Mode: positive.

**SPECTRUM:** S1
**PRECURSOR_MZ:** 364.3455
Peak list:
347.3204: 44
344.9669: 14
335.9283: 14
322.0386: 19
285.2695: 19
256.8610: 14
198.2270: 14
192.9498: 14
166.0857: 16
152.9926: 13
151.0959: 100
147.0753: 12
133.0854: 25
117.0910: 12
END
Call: The ion is C20H46NO4+. A better scan would help confirm this. RT = 443 s

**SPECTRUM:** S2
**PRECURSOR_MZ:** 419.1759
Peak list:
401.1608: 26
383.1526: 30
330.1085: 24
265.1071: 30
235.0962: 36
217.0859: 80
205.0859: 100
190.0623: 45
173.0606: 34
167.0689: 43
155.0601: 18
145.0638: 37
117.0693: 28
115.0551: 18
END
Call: Likely metal adduct ion. RT = 214 s

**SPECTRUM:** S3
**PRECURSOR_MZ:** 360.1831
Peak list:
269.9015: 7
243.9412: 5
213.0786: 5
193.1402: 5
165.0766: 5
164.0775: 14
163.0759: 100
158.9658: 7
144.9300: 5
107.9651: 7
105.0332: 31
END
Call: Likely Di(propylene glycol) dibenzoate, CC(COCC(C)OC(=O)c1ccccc1)OC(=O)c1ccccc1 or a close isomer (C20H22O5, [M+NH4]+). Class: Benzene and substituted derivatives. RT = 518 s.
Assigned peaks: 105.0332 C7H5O+; 163.0759 C10H11O2+; 165.0766 C6H13O5+
Possible structures for C20H22O5 [M+NH4]+ (probability): Di(propylene glycol) dibenzoate, CC(COCC(C)OC(=O)c1ccccc1)OC(=O)c1ccccc1 0.33; 2-(2-benzoyloxypropoxy)propyl benzoate, CC(COC(=O)c1ccccc1)OCC(C)OC(=O)c1ccccc1 0.14; 2-(1-benzoyloxypropan-2-yloxy)propyl benzoate, CC(COC(=O)c1ccccc1)OC(C)COC(=O)c1ccccc1 0.06; 3-(3-benzoyloxypropoxy)propyl benzoate, O=C(OCCCOCCCOC(=O)c1ccccc1)c1ccccc1 0.04; none of these 0.43

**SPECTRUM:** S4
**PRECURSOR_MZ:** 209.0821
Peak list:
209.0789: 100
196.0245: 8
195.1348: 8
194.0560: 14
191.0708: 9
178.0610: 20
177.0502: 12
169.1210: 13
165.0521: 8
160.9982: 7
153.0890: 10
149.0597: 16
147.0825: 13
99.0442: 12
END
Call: Ion formula probably C11H13O4+. May be an in-source fragment. RT = 133 s

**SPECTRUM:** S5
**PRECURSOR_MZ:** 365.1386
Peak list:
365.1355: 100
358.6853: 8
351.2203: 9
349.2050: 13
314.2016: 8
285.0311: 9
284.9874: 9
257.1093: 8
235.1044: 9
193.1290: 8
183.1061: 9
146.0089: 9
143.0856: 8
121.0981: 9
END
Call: Ion formula probably C20H22NaO5+. Another ion of the same compound would help confirm this. RT = 298 s

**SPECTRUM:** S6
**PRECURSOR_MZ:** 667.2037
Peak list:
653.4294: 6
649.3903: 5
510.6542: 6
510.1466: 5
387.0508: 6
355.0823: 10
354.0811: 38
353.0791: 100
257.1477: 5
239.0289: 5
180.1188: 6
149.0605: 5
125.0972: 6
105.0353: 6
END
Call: Ion formula probably C32H36NaO14+. A better scan would help confirm this. RT = 322 s.
Assigned peaks: 125.0972 C8H13O+; 149.0605 C9H9O2+; 239.0289 C12H8NaO4+; 257.1477 C15H22NaO2+

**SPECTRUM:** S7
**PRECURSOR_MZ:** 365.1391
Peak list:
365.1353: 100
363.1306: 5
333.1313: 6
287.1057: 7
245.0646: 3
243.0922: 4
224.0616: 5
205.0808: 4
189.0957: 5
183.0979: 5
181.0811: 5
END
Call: Ion formula probably C20H22NaO5+. Another ion of the same compound would help confirm this. RT = 100 s.
Assigned peaks: 181.0811 C8H14NaO3+; 183.0979 C8H16NaO3+; 205.0808 C10H14NaO3+

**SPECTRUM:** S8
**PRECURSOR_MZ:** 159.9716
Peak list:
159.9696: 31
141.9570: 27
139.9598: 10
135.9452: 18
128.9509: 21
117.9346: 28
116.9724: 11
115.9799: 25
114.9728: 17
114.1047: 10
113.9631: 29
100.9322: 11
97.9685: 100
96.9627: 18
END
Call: Likely inorganic or metal-containing ion. RT = 598 s

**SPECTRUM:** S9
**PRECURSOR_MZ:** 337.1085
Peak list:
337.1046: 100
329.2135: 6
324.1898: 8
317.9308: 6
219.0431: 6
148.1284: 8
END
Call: Ion formula probably C20H17O5+. May be an in-source fragment. RT = 434 s

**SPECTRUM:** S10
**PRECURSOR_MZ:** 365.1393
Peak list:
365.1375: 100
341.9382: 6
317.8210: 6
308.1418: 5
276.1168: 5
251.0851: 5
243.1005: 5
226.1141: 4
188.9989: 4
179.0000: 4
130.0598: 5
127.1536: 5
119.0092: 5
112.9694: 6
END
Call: Ion formula probably C20H22NaO5+. Another ion of the same compound would help confirm this. RT = 54 s

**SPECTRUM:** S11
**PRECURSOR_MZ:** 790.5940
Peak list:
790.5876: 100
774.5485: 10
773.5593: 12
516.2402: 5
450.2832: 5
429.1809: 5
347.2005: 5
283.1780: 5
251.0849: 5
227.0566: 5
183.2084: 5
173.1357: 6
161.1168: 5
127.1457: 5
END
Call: Ion formula probably C39H84NO14+. A better scan would help confirm this. RT = 395 s.
Assigned peaks: 127.1457 C9H19+; 161.1168 C8H17O3+; 183.2084 C13H27+; 773.5593 C39H81O14+ (loss of NH3); 774.5485 C38H80NO14+ (loss of CH4); 790.5876 C39H84NO14+ (precursor)

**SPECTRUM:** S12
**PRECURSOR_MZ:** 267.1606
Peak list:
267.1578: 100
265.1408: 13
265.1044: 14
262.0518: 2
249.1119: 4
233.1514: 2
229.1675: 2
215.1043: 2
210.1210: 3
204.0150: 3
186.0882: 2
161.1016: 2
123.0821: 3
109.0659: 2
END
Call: Ion formula probably C15H23O4+. A better scan would help confirm this. RT = 164 s

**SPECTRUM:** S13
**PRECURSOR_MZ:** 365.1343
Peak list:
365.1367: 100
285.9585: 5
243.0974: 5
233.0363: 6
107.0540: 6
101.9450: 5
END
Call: Ion formula probably C20H22NaO5+. Another ion of the same compound would help confirm this. RT = 462 s

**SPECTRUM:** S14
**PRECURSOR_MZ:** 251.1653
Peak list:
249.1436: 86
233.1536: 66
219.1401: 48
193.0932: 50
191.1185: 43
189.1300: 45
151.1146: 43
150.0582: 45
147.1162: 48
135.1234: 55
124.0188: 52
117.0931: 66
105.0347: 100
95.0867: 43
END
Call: Ion formula probably C15H23O3+. A better scan would help confirm this. RT = 229 s

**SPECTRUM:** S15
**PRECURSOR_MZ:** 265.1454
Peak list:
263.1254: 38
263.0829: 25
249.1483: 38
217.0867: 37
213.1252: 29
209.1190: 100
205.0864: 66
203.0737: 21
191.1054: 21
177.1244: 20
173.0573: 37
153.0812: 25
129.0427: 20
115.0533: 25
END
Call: Ion formula probably C15H21O4+. A better scan would help confirm this. RT = 183 s

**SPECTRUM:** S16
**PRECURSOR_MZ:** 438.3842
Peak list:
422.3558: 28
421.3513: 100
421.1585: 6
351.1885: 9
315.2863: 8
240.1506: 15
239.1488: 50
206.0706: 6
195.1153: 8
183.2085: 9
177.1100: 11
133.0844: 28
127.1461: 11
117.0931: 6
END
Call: Likely formula C23H48O6 ([M+NH4]+, ion C23H52NO6+). Class: Organooxygen compounds. RT = 399 s.
Assigned peaks: 127.1461 C9H19+; 183.2085 C13H27+; 239.1488 C10H23O6+; 421.3513 C23H49O6+ (loss of NH3)
Possible structures for C23H48O6 [M+NH4]+ (probability): 2-[2-[2-[2-(2-tridecoxyethoxy)ethoxy]ethoxy]ethoxy]ethanol, CCCCCCCCCCCCCOCCOCCOCCOCCOCCO 0.14; CC(C)CCCCCCCCCCOCCOCCOCCOCCOCCO 0.04; none of these 0.82

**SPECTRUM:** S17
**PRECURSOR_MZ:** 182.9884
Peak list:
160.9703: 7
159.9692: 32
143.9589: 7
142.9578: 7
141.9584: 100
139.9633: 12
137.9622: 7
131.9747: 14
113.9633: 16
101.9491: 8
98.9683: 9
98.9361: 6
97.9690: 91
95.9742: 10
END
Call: Likely inorganic or metal-containing ion. RT = 598 s

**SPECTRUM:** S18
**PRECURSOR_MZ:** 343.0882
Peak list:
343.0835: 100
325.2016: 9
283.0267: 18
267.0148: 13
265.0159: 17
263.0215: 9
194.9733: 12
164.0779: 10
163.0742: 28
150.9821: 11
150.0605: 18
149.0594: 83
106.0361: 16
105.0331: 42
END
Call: Reads as calcium adduct ion (CaC14H23O5S+). RT = 321 s

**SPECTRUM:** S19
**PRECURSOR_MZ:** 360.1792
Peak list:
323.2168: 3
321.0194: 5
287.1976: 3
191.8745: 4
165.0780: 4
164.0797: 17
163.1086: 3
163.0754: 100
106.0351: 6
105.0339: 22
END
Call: Likely Di(propylene glycol) dibenzoate, CC(COCC(C)OC(=O)c1ccccc1)OC(=O)c1ccccc1 or a close isomer (C20H22O5, [M+NH4]+). Class: Benzene and substituted derivatives. RT = 558 s.
Assigned peaks: 105.0339 C7H5O+; 163.0754 C10H11O2+
Possible structures for C20H22O5 [M+NH4]+ (probability): Di(propylene glycol) dibenzoate, CC(COCC(C)OC(=O)c1ccccc1)OC(=O)c1ccccc1 0.34; 2-(2-benzoyloxypropoxy)propyl benzoate, CC(COC(=O)c1ccccc1)OCC(C)OC(=O)c1ccccc1 0.14; 2-(1-benzoyloxypropan-2-yloxy)propyl benzoate, CC(COC(=O)c1ccccc1)OC(C)COC(=O)c1ccccc1 0.06; 3-(3-benzoyloxypropoxy)propyl benzoate, O=C(OCCCOCCCOC(=O)c1ccccc1)c1ccccc1 0.04; none of these 0.42

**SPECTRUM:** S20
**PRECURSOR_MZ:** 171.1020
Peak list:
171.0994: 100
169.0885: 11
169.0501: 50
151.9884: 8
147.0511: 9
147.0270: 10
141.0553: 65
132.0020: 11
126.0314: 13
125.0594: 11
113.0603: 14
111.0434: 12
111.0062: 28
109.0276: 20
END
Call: Ion formula probably C9H15O3+. A better scan would help confirm this. RT = 119 s

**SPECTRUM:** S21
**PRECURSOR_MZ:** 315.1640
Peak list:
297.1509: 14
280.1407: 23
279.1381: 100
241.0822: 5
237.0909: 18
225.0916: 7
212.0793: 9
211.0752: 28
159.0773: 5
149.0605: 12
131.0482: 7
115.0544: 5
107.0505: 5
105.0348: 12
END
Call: Likely metal adduct ion. RT = 159 s

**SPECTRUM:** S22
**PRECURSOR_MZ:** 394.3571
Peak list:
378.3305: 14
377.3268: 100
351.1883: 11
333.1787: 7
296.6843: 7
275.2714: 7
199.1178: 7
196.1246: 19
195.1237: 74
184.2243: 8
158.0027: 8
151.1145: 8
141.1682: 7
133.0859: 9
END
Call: Likely formula C21H44O5 ([M+NH4]+, ion C21H48NO5+). RT = 400 s

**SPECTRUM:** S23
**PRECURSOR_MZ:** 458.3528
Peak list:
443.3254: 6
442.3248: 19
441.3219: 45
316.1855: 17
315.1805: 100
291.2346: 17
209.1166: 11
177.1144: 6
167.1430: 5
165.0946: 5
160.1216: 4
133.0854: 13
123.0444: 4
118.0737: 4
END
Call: Tentatively CCCCCCC(C)(C)c1ccc(OCCOCCOCCOCCOCCO)cc1 or a related isomer (C25H44O6, [M+NH4]+). RT = 388 s.
Assigned peaks: 123.0444 C7H7O2+; 167.1430 C11H19O+; 209.1166 C12H17O3+; 315.1805 C16H27O6+; 441.3219 C25H45O6+ (loss of NH3)
Possible structures for C25H44O6 [M+NH4]+ (probability): CCCCCCC(C)(C)c1ccc(OCCOCCOCCOCCOCCO)cc1 0.42; CCCCCCCCCc1ccc(OCCOCCOCCOCCOCCO)cc1 0.06; CCCCCC(C)(CC)c1ccc(OCCOCCOCCOCCOCCO)cc1 0.04; none of these 0.48

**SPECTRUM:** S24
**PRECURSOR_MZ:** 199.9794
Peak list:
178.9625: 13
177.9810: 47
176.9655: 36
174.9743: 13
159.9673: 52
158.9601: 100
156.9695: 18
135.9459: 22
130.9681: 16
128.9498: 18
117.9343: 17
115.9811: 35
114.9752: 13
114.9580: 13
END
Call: Likely inorganic or metal-containing ion. RT = 599 s

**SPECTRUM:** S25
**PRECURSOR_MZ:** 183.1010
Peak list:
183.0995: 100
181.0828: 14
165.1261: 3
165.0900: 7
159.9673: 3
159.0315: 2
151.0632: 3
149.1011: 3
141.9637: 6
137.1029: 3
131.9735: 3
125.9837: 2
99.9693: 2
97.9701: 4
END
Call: Ion formula probably C10H15O3+. A better scan would help confirm this. RT = 89 s

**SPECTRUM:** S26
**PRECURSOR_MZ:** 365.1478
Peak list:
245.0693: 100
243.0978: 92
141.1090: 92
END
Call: [M+H]+ of C16H20N4O6, probably diaziquone, CCOC(=O)NC1=C(N2CC2)C(=O)C(NC(=O)OCC)=C(N2CC2)C1=O. RT = 478 s.
Possible structures for C16H20N4O6 [M+H]+ (probability): diaziquone, CCOC(=O)NC1=C(N2CC2)C(=O)C(NC(=O)OCC)=C(N2CC2)C1=O 0.71; none of these 0.29

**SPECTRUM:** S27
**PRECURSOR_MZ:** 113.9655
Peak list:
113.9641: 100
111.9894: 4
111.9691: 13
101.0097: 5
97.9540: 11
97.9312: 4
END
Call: Likely inorganic or metal-containing ion. RT = 597 s

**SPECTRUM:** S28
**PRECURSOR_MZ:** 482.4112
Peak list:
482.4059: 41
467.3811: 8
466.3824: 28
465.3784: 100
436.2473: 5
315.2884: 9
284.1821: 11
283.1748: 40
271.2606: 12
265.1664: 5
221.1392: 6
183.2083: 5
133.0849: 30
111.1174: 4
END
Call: Likely formula C25H52O7 ([M+NH4]+, ion C25H56NO7+). Class: Organooxygen compounds. RT = 399 s.
Assigned peaks: 111.1174 C8H15+; 183.2083 C13H27+; 283.1748 C12H27O7+; 465.3784 C25H53O7+ (loss of NH3); 482.4059 C25H56NO7+ (precursor)
Possible structures for C25H52O7 [M+NH4]+ (probability): CCCCCCCCCCCCCOCCOCCOCCOCCOCCOCCO 0.33; CC(C)CCCCCCCCCCOCCOCCOCCOCCOCCOCCO 0.15; none of these 0.52

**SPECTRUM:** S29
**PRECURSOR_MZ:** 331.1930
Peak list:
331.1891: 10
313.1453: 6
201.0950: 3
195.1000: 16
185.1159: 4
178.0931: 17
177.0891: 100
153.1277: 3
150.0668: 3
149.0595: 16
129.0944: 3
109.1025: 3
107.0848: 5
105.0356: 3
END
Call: Ion formula probably C20H27O4+. RT = 254 s.
Assigned peaks: 107.0848 C8H11+; 149.0595 C9H9O2+; 177.0891 C11H13O2+; 195.1000 C11H15O3+; 331.1891 C20H27O4+ (precursor)

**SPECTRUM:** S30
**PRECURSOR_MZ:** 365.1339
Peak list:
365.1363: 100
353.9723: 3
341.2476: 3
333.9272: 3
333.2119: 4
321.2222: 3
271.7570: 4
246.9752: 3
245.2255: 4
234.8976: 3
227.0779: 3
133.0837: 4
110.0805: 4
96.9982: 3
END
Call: Ion formula probably C20H22NaO5+. Another ion of the same compound would help confirm this. RT = 419 s

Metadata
Organism or sample type: Homo sapiens
Acquired on: maXis
Study design: Skin swabs from two human subjects were collected over a grid of body sites and time points to map molecules across the skin surface. Beauty products, chemical standards, cosmetic ingredients, human cells and microbe extracts were run as references for molecular networking.
Run details: material: skin swab
Study: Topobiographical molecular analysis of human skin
